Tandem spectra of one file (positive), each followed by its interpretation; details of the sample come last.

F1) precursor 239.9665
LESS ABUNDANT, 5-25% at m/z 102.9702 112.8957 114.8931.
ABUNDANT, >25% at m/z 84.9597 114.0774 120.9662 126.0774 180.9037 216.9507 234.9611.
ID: Reads as inorganic or metal-containing ion. Estimated probability 0.65. It comes off at 15 s.

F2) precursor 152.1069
LESS ABUNDANT, 5-25% at m/z 57.0704 [C4H9+ (loss of C5H5NO)] 59.0496 [C3H7O+ (loss of C6H7N)] 81.0336 [C5H5O+ (loss of C4H9N)] 107.0493 [C7H7O+ (loss of C2H7N)] 110.0600 [C6H8NO+ (loss of C3H6)] 111.9683 128.0192.
ABUNDANT, >25% at m/z 96.0443 [C5H6NO+ (loss of C4H8)] 111.0440 152.1070 [precursor].
ID: Ion C9H14NO+, likely [M+H]+ of C9H13NO; structure open. Estimated probability 0.82. It comes off at 36 s.

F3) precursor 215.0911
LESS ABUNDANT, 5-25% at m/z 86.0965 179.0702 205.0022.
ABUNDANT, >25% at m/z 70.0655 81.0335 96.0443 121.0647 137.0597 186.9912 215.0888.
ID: Precursor loses 2 H2O to 179.0702. Fragments with one fitting formula: 121.0647 C8H9O+, 96.0443 C5H6NO+, 81.0335 C5H5O+, 70.0655 C4H8N+. Often a marker: 70.0655 (proline immonium); isomers are possible. Formula: undetermined. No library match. It comes off at 42 s.

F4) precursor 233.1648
LOW ABUNDANCE, <5% at m/z 60.0448 [C2H6NO+] 80.0495 [C5H6N+] 151.0948.
LESS ABUNDANT, 5-25% at m/z 72.0810 [C4H10N+] 84.0808 [C5H10N+] 172.9524 190.1226 [C12H16NO+ (loss of C2H5N)].
ABUNDANT, >25% at m/z 150.0914 [C9H12NO+ (loss of C5H9N)] 176.1070 [C11H14NO+ (loss of C3H7N)] 233.1648 [precursor].
ID: Ion C14H21N2O+, likely [M+H]+ of C14H20N2O; structure open. Estimated probability 0.84. It comes off at 18 s.
Possible structures for C14H20N2O [M+H]+ (probability): 10% CCC(=O)N(c1ccccc1)C1CCNCC1; 90% something else

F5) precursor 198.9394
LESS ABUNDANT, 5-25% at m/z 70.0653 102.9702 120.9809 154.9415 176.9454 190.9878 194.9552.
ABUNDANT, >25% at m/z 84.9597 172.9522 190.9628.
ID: Reads as inorganic or metal-containing ion. Estimated probability 0.65. It comes off at 14 s.

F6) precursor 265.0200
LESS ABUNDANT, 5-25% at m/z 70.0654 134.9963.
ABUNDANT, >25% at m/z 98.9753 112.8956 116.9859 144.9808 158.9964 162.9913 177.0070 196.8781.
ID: Probably not a sample metabolite as such: calcium adduct ion, CaC5H14O8Na+. Estimated probability 0.74. It comes off at 15 s.

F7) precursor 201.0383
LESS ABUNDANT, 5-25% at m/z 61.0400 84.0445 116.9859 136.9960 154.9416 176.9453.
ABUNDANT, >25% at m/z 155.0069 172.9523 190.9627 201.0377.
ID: Formula: undetermined. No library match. It comes off at 16 s.

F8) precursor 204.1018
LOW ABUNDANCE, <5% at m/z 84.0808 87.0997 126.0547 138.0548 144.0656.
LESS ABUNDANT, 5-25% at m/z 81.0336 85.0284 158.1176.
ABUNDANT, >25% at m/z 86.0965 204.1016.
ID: Composition C12H14NO2+; not identified further. It comes off at 27 s.

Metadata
Sample origin: Homo sapiens
Acquired on: Q Exactive
Preparation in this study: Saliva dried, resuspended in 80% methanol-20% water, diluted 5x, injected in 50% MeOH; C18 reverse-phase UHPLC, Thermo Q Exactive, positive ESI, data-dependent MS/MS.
This injection: time: 12:00 h; extract: 80% methanol; material: saliva
Title: SEED - Saliva Dataset
